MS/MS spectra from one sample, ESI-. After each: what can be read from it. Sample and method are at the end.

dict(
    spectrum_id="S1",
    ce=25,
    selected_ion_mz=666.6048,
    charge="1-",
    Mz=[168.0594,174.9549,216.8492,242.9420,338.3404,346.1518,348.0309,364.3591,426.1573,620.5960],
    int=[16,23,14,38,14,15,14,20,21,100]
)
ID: Ion formula C41H80NO5-; adduct and structure open. It comes off at 1270 s.

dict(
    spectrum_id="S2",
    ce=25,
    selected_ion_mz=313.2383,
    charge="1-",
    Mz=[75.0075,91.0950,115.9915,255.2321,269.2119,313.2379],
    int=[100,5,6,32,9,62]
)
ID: C18H33O4-; most likely C18H34O4 as [M-H]-. No structure assigned. It comes off at 1272 s.

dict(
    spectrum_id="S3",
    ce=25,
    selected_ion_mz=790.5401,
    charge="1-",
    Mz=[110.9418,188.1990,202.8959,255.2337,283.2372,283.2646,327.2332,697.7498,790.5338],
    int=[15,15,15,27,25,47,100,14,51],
    label=["","","","","","C18H35O2-","C22H31O2-","","C45H77NO8P- (precursor)"]
)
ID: Tentatively the lipid PE 40:6 (C45H78NO8P, [M-H]-). Estimated probability 0.69. It comes off at 1273 s.

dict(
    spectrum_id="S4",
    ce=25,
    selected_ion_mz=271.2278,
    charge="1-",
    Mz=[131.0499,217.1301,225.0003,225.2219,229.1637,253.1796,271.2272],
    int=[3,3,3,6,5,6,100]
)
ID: Best ion formula, uncertain: C16H31O3-. It comes off at 1272 s.

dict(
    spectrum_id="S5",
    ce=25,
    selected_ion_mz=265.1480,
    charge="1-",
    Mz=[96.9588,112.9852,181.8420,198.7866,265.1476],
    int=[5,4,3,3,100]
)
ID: Best ion formula, uncertain: C12H25O4S-. It comes off at 1269 s.

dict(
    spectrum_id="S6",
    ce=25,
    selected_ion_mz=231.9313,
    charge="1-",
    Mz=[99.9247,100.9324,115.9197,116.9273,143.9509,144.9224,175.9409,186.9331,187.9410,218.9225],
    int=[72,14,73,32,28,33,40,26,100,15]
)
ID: Reads as inorganic or metal-containing ion. Estimated probability 0.80. It comes off at 1279 s.

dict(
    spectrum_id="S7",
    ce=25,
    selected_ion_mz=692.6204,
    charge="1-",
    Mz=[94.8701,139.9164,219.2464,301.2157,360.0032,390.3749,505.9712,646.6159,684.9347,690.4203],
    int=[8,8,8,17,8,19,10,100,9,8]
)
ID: Ion formula C43H82NO5-; adduct and structure open. This scan alone may not settle the call. It comes off at 1270 s.

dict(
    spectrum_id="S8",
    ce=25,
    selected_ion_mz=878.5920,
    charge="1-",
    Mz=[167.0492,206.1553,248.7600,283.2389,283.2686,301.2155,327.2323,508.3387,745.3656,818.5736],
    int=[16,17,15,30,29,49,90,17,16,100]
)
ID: Ion formula C49H85NO10P-; adduct and structure open. This scan alone may not settle the call. It comes off at 1269 s.

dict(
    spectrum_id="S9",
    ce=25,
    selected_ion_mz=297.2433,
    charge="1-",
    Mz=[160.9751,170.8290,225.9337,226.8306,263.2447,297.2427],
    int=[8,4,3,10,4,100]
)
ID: Best ion formula, uncertain: C18H33O3-. This scan alone may not settle the call. It comes off at 1272 s.

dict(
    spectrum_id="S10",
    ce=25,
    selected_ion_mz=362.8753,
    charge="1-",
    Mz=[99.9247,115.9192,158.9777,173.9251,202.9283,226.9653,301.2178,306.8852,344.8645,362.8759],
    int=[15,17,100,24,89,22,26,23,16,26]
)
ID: Reads as inorganic or metal-containing ion. Estimated probability 0.80. It comes off at 1273 s.

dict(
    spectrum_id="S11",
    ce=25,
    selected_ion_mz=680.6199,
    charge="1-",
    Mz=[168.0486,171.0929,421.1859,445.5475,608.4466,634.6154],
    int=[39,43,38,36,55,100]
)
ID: Best ion formula, uncertain: C42H82NO5-. Much of the strong signal is not assigned to this ion. It comes off at 1271 s.

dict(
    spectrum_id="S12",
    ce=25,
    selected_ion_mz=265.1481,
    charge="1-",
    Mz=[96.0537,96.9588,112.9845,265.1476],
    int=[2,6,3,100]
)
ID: Best ion formula, uncertain: C12H25O4S-. It comes off at 1276 s.

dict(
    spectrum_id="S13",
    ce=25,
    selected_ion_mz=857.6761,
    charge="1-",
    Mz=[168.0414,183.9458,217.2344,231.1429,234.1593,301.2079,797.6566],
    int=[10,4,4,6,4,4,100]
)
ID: Best ion formula, uncertain: C48H94N2O8P-. It comes off at 1269 s.

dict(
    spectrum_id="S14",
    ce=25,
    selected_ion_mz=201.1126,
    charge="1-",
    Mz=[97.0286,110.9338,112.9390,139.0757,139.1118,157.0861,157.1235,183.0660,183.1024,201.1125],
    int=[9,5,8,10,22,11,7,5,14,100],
    label=["C5H5O2-","","","C8H11O2- (C2H6O2 lost)","C9H15O- (CH2O3 lost)","C8H13O3- (C2H4O lost)","C9H17O2- (CO2 lost)","","C10H15O3- (H2O lost)","C10H17O4- (precursor)"]
)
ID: Best ion formula, uncertain: C10H17O4-. Estimated probability 0.69. The spectrum may be mixed. It comes off at 1268 s.

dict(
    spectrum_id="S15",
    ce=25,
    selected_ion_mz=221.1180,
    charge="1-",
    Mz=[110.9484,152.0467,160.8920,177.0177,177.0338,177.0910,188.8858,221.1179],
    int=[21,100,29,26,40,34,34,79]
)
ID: Best ion formula, uncertain: C13H17O3-. This scan alone may not settle the call. The spectrum may be mixed. It comes off at 1271 s.

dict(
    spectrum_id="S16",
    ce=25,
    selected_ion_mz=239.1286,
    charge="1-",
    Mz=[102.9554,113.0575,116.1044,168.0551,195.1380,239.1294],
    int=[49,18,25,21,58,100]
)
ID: Best ion formula, uncertain: C13H19O4-. This scan alone may not settle the call. The spectrum may be mixed. It comes off at 1273 s.

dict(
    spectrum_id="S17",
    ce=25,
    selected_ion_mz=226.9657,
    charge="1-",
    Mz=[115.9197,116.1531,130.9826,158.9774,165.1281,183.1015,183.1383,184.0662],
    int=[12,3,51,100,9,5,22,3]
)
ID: Reads as inorganic or metal-containing ion. Estimated probability 0.80. The spectrum may be mixed. It comes off at 1277 s.

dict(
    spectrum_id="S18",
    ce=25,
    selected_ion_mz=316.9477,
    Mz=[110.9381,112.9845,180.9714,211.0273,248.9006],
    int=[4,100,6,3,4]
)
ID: Reads as inorganic or metal-containing ion. Estimated probability 0.80. It comes off at 1274 s.

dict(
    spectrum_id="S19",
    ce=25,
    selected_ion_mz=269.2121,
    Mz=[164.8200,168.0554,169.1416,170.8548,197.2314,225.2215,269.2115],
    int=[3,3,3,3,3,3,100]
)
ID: Best ion formula, uncertain: C16H29O3-. This scan alone may not settle the call. It comes off at 1275 s.

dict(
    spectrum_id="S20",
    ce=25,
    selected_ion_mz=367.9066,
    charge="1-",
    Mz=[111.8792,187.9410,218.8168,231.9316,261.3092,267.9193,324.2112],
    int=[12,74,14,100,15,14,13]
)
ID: Reads as inorganic or metal-containing ion. Estimated probability 0.65. It comes off at 1268 s.

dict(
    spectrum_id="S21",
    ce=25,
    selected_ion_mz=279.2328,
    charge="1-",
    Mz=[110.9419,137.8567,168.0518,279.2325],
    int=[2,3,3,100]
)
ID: Best ion formula, uncertain: C18H31O2-. Possibly formed in the source. It comes off at 1268 s.

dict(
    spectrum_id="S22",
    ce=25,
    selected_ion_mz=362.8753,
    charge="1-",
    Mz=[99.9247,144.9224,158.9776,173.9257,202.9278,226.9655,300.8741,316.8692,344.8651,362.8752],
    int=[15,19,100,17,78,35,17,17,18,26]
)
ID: Reads as inorganic or metal-containing ion. Estimated probability 0.80. It comes off at 1266 s.

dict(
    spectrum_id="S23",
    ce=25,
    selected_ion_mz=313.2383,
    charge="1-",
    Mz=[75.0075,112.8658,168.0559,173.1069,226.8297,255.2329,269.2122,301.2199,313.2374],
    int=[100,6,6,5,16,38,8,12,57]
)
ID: C18H33O4-; most likely C18H34O4 as [M-H]-. No structure assigned. It comes off at 1265 s.

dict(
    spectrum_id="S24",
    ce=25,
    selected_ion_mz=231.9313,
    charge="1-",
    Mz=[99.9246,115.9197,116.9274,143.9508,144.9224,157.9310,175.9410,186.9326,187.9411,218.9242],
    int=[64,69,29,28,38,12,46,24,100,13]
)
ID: Reads as inorganic or metal-containing ion. Estimated probability 0.80. It comes off at 1272 s.

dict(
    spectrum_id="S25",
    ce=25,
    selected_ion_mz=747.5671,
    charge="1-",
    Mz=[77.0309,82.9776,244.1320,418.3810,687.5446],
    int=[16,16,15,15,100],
    label=["","","C8H23NO5P-","","C38H76N2O6P- (C2H4O2 lost)"]
)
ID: Tentatively the lipid PE-Cer 36:1;O2 (C38H77N2O6P, [M+CH3COO]-). Estimated probability 0.64. It comes off at 1267 s.

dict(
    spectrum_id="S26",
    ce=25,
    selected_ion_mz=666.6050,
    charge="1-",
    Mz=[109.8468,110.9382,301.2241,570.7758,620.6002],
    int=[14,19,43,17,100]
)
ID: Ion formula C41H80NO5-; adduct and structure open. It comes off at 1277 s.

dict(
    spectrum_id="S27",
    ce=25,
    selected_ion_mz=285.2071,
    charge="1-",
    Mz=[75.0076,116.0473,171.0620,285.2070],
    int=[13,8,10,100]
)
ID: Ion formula C16H29O4-; adduct and structure open. It comes off at 1265 s.

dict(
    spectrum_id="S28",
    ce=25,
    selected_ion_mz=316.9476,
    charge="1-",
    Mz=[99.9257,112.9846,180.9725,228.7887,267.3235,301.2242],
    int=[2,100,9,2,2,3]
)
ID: Reads as inorganic or metal-containing ion. Estimated probability 0.65. It comes off at 1266 s.

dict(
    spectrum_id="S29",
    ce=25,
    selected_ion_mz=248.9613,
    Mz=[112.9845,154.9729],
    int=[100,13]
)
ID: Reads as inorganic or metal-containing ion. This scan alone may not settle the call. Estimated probability 0.75. The spectrum may be mixed. It comes off at 1277 s.

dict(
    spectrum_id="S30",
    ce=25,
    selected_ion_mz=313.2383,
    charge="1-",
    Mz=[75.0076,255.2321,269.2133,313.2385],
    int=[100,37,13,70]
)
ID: C18H33O4-; most likely C18H34O4 as [M-H]-. No structure assigned. It comes off at 1279 s.

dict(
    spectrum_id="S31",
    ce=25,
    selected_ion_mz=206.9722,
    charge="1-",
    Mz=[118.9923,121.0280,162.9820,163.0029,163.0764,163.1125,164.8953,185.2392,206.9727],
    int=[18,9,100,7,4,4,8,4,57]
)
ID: Reads as inorganic or metal-containing ion. This scan alone may not settle the call. Estimated probability 0.78. The spectrum may be mixed. It comes off at 1266 s.

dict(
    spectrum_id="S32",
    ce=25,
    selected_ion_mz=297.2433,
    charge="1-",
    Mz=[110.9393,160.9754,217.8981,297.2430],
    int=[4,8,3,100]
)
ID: Ion formula C18H33O3-; adduct and structure open. This scan alone may not settle the call. It comes off at 1265 s.

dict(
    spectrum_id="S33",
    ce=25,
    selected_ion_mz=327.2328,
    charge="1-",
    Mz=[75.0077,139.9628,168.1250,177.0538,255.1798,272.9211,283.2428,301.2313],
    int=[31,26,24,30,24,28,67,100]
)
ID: Losses from the precursor: CO2 to 283.2428. It comes off at 1268 s.

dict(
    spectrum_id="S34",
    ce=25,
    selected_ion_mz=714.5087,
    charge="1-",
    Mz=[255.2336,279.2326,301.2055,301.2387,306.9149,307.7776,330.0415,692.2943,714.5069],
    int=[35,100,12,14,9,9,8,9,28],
    label=["C16H31O2-","C18H31O2-","","C17H33O4-","","","","","C39H73NO8P- (precursor)"]
)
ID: C39H73NO8P-; most likely C39H74NO8P as [M-H]-. No structure assigned. Likely class: Glycerophospholipids. Estimated probability 0.94. It comes off at 1271 s.

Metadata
Organism or sample type: Mus musculus
MS platform: Thermo Q Exactive Plus Orbitrap
This injection: genotype: wild type; method: negative mode, reversed phase C18; material: liver; treatment: 24 h fasting, no NAC; chromatography: Reversed phase; ACQUITY UPLC CSH C18 (100 x 2.1mm,1.7um)
Project: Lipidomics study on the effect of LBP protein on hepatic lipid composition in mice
